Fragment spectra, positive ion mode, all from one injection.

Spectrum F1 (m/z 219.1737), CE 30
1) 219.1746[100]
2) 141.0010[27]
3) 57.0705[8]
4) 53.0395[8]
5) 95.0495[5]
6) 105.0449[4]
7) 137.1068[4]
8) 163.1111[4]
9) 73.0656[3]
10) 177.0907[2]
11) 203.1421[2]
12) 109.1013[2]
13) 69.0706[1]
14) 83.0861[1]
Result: Ion formula probably C15H23O+. RT = 13.0 min

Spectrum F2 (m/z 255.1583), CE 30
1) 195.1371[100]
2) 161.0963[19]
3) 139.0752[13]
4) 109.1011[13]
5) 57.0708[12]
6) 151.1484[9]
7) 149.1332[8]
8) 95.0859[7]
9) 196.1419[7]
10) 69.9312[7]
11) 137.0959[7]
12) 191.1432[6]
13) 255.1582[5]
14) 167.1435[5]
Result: Ion C14H23O4+, likely [M+H]+ of C14H22O4; structure open. RT = 12.7 min

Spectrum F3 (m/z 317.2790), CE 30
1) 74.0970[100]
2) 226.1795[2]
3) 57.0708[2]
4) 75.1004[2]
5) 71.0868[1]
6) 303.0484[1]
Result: Ion formula probably C17H37N2O3+. RT = 12.9 min

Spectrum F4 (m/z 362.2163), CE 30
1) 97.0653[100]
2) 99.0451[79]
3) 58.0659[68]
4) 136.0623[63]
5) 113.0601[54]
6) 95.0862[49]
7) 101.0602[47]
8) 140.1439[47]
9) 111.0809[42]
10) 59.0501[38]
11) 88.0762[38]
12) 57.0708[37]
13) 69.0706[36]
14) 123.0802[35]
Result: Ion formula probably C17H32NO7+. RT = 12.8 min

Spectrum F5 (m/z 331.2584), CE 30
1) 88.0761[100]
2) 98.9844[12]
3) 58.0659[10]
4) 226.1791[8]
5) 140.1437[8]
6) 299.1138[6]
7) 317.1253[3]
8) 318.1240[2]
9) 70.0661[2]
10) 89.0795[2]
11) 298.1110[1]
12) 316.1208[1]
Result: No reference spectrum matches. Formula candidates: C17H35N2O4+ 0.48. Low-mass fragments fit 140.1437 C9H18N+, 88.0761 C4H10NO+. RT = 12.9 min

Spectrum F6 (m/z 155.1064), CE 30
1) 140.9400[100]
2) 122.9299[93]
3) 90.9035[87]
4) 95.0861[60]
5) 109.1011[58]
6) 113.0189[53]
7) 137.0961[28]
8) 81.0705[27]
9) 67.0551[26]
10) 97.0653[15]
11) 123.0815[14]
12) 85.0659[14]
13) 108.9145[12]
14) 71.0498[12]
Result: Main product ions: 137.0961 C9H13O+, 109.1011 C8H13+, 95.0861 C7H11+, 81.0705 C6H9+. Ion C9H15O2+, likely [M+H]+ of C9H14O2; structure open. Much of the strong signal is not assigned to this ion. RT = 12.8 min

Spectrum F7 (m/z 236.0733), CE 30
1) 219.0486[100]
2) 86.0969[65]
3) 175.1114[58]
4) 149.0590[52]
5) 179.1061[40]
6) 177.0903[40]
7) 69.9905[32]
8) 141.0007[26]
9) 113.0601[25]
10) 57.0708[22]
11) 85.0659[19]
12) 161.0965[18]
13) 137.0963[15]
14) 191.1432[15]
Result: Ion C12H14NO2S+, likely [M+NH4]+ of C12H10O2S; structure open. RT = 12.8 min

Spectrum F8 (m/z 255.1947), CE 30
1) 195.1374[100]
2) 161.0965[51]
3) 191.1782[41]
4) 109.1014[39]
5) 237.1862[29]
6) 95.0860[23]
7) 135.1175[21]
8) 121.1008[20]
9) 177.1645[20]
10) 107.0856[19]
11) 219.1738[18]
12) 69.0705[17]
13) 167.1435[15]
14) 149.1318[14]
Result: Ion C15H27O3+, likely [M+H]+ of C15H26O3; structure open. RT = 12.8 min

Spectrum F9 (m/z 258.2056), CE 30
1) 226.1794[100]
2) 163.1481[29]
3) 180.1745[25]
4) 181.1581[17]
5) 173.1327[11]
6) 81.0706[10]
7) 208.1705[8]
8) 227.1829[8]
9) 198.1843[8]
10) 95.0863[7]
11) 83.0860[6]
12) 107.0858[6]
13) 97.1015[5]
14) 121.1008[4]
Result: Ion C14H28NO3+, likely [M+H]+ of C14H27NO3; structure open. RT = 12.8 min

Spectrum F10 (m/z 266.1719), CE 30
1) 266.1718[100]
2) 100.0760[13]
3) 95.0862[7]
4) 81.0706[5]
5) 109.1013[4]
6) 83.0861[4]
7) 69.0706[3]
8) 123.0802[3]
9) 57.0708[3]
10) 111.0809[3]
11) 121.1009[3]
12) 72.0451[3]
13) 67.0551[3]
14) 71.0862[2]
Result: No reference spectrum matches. Formula candidates: C13H25NNaO3+ 0.12. Low-mass fragments fit 109.1013 C8H13+, 100.0760 C5H10NO+, 95.0862 C7H11+, 83.0861 C6H11+, 81.0706 C6H9+. RT = 12.8 min

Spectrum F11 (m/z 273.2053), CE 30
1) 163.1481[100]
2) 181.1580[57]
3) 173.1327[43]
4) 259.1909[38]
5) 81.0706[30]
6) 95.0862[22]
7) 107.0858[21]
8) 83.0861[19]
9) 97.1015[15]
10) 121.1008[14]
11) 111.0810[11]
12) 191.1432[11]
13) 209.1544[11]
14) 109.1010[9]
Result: Ion C15H29O4+, likely [M+H]+ of C15H28O4; structure open. RT = 12.9 min.
Possible structures for C15H28O4 [M+H]+ (probability): Dimethyl brassylate, COC(=O)CCCCCCCCCCCC(=O)OC, p=0.15; something else, p=0.85

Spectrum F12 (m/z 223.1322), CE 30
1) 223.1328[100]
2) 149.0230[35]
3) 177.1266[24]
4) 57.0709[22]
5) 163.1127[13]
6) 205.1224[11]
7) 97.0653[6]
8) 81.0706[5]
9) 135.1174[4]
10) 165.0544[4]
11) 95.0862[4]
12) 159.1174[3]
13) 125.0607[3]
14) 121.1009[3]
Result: Ion C13H19O3+, likely [M+H]+ of C13H18O3; structure open. RT = 13.0 min

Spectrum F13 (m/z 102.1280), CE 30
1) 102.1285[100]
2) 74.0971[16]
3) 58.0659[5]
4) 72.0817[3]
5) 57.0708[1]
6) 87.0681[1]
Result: Likely Triethylamine, CCN(CC)CC (C6H15N, [M+H]+). RT = 12.8 min.
Possible structures for C6H15N [M+H]+ (probability): Triethylamine, CCN(CC)CC, p=0.78; something else, p=0.22

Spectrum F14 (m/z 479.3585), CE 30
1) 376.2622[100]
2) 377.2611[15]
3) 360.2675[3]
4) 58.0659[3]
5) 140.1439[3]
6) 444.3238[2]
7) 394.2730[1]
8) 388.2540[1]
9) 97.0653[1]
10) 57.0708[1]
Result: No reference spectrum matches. Formula candidates: C26H47N4O4+ 0.42. RT = 12.9 min

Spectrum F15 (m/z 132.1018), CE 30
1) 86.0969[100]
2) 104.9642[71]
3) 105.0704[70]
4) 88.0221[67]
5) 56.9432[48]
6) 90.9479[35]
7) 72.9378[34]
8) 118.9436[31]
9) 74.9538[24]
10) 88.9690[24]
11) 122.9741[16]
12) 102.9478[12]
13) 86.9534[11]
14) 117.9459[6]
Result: Ion formula C6H14NO2+; adduct and structure open. Much of the strong signal is not assigned to this ion. RT = 12.8 min

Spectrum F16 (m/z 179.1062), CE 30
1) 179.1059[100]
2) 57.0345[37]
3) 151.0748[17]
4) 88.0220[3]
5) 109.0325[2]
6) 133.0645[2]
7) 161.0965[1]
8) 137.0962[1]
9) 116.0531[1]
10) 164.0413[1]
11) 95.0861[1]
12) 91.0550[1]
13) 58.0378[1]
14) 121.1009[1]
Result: Ion formula probably C11H15O2+. The call may need more than this one scan. RT = 12.8 min

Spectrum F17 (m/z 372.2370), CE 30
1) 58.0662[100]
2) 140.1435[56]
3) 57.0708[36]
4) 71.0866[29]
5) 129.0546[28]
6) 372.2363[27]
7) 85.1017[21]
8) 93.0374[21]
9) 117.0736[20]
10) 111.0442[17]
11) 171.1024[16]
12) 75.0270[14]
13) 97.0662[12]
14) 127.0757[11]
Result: Ion formula probably C19H34NO6+. Another ion of the same compound would help confirm this. RT = 12.9 min

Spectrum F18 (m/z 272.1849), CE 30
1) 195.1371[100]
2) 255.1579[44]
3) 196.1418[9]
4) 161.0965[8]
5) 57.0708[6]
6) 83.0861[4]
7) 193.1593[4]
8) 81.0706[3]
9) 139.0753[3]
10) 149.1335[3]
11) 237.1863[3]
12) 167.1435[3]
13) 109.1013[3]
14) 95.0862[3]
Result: Ion C14H26NO4+, likely [M+NH4]+ of C14H22O4; structure open. RT = 12.7 min

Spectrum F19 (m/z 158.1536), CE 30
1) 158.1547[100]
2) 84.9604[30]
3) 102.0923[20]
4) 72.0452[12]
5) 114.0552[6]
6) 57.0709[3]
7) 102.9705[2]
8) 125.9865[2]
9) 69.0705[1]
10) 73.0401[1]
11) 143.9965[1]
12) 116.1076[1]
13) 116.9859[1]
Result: Ion C9H20NO+, likely [M+H]+ of C9H19NO; structure open. RT = 12.9 min

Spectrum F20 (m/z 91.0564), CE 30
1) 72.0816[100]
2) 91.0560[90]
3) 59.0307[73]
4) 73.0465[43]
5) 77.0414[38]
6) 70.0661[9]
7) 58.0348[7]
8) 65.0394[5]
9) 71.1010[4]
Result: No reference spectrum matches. No confident formula. Neutral losses: H2O to 73.0465, CH4O to 59.0307. RT = 12.9 min

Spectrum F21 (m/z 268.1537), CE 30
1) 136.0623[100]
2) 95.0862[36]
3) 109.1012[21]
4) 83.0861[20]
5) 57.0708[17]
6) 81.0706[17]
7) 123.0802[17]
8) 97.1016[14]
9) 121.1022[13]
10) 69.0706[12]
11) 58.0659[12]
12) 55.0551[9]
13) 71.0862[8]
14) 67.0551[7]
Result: Fragments: 109.1012 C8H13+, 95.0862 C7H11+. Ion formula probably C14H22NO4+. RT = 12.8 min

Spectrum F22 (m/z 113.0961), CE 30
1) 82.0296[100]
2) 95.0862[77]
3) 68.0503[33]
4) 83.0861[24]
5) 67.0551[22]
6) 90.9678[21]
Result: Ion C7H13O+, likely [M+H]+ of C7H12O; structure open. RT = 12.9 min

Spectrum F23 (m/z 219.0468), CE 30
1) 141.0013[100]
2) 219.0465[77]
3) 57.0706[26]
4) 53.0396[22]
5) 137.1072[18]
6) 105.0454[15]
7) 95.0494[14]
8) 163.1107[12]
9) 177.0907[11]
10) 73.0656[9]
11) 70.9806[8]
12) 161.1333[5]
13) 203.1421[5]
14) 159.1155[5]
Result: Ion formula probably C12H11O2S+. Another ion of the same compound would help confirm this. RT = 13.0 min

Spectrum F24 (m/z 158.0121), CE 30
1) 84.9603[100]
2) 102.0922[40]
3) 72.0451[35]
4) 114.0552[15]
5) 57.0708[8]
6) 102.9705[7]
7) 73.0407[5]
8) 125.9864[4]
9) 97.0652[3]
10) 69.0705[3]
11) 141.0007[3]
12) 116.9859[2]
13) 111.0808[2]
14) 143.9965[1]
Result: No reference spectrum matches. No confident formula. The spectrum may be mixed. RT = 12.7 min

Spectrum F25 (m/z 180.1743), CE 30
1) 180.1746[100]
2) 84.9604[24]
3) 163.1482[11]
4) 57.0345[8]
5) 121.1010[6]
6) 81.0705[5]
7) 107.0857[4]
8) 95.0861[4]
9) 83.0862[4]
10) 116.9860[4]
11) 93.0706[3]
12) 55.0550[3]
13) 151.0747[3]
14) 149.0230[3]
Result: Ion formula C12H22N+; adduct and structure open. May be an in-source fragment. RT = 12.9 min

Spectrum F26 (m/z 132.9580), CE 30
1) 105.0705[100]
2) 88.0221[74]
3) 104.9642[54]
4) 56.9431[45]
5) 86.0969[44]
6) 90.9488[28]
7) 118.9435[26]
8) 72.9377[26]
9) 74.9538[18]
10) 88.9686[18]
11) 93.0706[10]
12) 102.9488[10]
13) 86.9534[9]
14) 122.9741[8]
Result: Likely inorganic or metal-containing ion. This scan alone may not settle the call. The spectrum may be mixed. RT = 12.8 min

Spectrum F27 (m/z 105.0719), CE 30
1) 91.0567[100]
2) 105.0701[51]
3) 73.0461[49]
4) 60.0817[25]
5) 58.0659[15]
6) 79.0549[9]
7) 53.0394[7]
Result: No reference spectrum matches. No confident formula. Neutral losses: CH4O to 73.0461. Low-mass fragments fit 79.0549 C6H7+. RT = 12.9 min

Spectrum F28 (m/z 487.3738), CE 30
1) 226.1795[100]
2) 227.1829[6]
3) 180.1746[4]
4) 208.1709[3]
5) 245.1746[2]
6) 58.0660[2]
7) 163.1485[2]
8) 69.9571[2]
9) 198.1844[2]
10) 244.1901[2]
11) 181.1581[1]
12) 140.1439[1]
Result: Ion formula C26H51N2O6+; adduct and structure open. Another ion of the same compound would help confirm this. RT = 12.9 min

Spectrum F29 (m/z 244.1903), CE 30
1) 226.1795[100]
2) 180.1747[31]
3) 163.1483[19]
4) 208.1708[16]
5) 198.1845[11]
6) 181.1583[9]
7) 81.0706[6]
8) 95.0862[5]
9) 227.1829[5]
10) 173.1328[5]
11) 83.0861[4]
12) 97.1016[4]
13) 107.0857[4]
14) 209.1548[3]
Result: Ion C13H26NO3+, likely [M+H]+ of C13H25NO3; structure open. RT = 13.0 min

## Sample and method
Sample origin: Homo sapiens
Instrument: Agilent 6545 QTOF
Sample metadata: strain: MDA-MB-231; material: breast cancer cells; extract: 80% methanol; genotype: KDM2B knockdown (shKDM2B); chromatography: Reversed phase; Agilent InfityLab Poroshell 120 SB-C18 (100 x 2.1mm, 2.7um)
Project: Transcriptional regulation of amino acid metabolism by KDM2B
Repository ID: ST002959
